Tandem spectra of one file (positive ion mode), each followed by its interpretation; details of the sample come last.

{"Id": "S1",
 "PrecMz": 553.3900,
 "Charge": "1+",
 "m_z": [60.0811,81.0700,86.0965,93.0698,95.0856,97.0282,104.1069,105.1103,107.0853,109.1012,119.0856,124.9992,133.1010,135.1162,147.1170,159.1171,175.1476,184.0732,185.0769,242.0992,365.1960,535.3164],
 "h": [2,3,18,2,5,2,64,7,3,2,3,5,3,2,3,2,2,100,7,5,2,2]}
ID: Low-mass fragments fit 104.1069 C5H14NO+, 95.0856 C7H11+, 86.0965 C5H12N+. Often a marker: 104.1069 (choline); isomers are possible. Formula: undetermined. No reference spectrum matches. tR 4.6 min.

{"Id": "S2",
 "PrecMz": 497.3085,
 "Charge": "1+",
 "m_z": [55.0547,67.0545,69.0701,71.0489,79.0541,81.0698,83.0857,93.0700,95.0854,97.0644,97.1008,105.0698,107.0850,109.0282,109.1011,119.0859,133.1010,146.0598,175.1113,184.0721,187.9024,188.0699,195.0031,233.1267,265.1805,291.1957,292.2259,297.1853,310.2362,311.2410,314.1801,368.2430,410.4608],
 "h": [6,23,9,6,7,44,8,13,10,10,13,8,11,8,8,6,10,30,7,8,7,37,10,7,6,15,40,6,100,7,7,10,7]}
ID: Tentative composition C27H45O8+. Another ion of the same compound would help confirm this. tR 4.8 min.

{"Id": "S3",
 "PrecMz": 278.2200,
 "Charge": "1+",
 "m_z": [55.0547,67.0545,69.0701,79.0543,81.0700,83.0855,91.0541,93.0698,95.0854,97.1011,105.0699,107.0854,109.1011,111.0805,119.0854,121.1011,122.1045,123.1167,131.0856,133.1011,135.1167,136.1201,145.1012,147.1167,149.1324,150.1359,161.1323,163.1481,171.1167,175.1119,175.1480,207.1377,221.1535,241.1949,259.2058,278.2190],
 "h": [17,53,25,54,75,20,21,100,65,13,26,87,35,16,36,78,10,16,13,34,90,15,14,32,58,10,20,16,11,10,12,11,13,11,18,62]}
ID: Low-mass fragments fit 123.1167 C9H15+, 111.0805 C7H11O+, 109.1011 C8H13+, 97.1011 C7H13+, 95.0854 C7H11+, 83.0855 C6H11+, 81.0700 C6H9+, 69.0701 C5H9+, 67.0545 C5H7+, 55.0547 C4H7+. Formula: undetermined. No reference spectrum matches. tR 4.7 min.

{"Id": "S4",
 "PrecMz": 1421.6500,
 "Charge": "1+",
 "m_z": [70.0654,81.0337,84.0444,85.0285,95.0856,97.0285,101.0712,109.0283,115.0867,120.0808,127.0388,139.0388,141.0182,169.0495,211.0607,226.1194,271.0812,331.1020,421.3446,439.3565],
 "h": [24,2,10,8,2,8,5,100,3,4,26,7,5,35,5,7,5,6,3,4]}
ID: Low-mass fragments fit 169.0495 C8H9O4+, 141.0182 C6H5O4+, 139.0388 C7H7O3+, 127.0388 C6H7O3+, 109.0283 C6H5O2+, 101.0712 C4H9N2O+, 97.0285 C5H5O2+, 85.0285 C4H5O2+, 84.0444 C4H6NO+, 70.0654 C4H8N+. Often a marker: 70.0654 (proline immonium); isomers are possible. Formula: undetermined. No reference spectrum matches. tR 4.7 min.

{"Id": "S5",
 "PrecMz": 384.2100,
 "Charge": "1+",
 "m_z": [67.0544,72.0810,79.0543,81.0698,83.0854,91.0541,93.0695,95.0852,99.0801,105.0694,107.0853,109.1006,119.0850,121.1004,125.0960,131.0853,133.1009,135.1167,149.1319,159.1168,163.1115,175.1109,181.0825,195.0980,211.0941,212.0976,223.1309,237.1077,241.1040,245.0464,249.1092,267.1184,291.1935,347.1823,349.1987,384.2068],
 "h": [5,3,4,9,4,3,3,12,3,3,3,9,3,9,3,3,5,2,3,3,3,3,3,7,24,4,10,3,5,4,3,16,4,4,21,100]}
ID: Low-mass fragments fit 163.1115 C11H15O+, 159.1168 C12H15+, 149.1319 C11H17+, 135.1167 C10H15+, 133.1009 C10H13+, 131.0853 C10H11+, 125.0960 C8H13O+, 119.0850 C9H11+, 109.1006 C8H13+, 107.0853 C8H11+, 105.0694 C8H9+, 99.0801 C6H11O+, 95.0852 C7H11+, 93.0695 C7H9+, 91.0541 C7H7+, 83.0854 C6H11+, 81.0698 C6H9+, 79.0543 C6H7+, 72.0810 C4H10N+, 67.0544 C5H7+. Formula: undetermined. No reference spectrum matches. tR 4.7 min.

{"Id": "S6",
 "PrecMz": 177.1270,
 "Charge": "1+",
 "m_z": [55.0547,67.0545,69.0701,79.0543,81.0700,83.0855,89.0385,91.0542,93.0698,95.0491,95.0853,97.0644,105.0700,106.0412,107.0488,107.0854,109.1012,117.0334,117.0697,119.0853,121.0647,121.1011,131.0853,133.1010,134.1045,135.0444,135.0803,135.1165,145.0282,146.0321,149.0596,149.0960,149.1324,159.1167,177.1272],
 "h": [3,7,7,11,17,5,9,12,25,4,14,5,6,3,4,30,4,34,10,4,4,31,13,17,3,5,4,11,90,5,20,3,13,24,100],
 "assignment": ["","C5H7+ (loss of C7H10O)","C5H9+ (loss of C7H8O)","C6H7+ (loss of C6H10O)","C6H9+ (loss of C6H8O)","C6H11+ (loss of C6H6O)","C7H5+ (loss of C5H12O)","C7H7+ (loss of C5H10O)","C7H9+ (loss of C5H8O)","C6H7O+ (loss of C6H10)","C7H11+ (loss of C5H6O)","C6H9O+ (loss of C6H8)","C8H9+ (loss of C4H8O)","","C7H7O+ (loss of C5H10)","C8H11+ (loss of C4H6O)","C8H13+ (loss of C4H4O)","","C9H9+ (loss of C3H8O)","C9H11+ (loss of C3H6O)","C8H9O+ (loss of C4H8)","C9H13+ (loss of C3H4O)","C10H11+ (loss of C2H6O)","C10H13+ (loss of C2H4O)","","","C9H11O+ (loss of C3H6)","C10H15+ (loss of C2H2O)","","","","","C11H17+ (loss of CO)","C12H15+ (loss of H2O)","precursor"]}
ID: Composition C12H17O+; not identified further. tR 4.6 min.

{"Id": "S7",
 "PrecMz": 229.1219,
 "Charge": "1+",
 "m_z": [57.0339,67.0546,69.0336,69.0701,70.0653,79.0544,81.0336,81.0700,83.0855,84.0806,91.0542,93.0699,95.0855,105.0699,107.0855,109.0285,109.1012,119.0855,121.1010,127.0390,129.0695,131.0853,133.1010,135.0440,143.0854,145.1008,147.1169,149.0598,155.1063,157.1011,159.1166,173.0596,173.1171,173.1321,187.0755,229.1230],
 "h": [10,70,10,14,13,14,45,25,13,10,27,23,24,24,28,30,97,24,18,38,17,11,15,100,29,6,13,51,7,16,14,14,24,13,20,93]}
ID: Losses from the precursor: C3H6 to 187.0755, C4H8 to 173.0596. Low-mass fragments fit 173.1321 C13H17+, 159.1166 C12H15+, 157.1011 C12H13+, 147.1169 C11H15+, 145.1008 C11H13+, 143.0854 C11H11+, 133.1010 C10H13+, 131.0853 C10H11+, 129.0695 C10H9+, 121.1010 C9H13+, 119.0855 C9H11+, 109.1012 C8H13+, 109.0285 C6H5O2+, 107.0855 C8H11+, 105.0699 C8H9+, 95.0855 C7H11+, 93.0699 C7H9+, 91.0542 C7H7+, 84.0806 C5H10N+, 83.0855 C6H11+, 81.0700 C6H9+, 81.0336 C5H5O+, 79.0544 C6H7+, 70.0653 C4H8N+, 69.0701 C5H9+, 69.0336 C4H5O+, 67.0546 C5H7+, 57.0339 C3H5O+. Often a marker: 91.0542 (benzyl or tropylium); isomers are possible. Formula: undetermined. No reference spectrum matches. tR 4.7 min.

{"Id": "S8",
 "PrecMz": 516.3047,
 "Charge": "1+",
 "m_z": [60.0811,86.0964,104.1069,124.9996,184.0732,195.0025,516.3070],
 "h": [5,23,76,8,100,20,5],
 "assignment": ["C3H10N+","C5H12N+","C5H14NO+","C2H6O4P+","C5H15NO4P+","","precursor"]}
ID: Tentatively the lipid LPC 18:4 (C26H46NO7P, [M+H]+). tR 4.7 min.

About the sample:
Source given for the study: C57BL/6N
Acquired on: Q Exactive
This injection: latitude and longitude as deposited: 42.06 N, 87.67 W; extract: methanol-water (1:1); time: surgery; material: control food; method: C18 reverse phase, positive mode, Q Exactive
Study: ONR Primary - Stool
Repository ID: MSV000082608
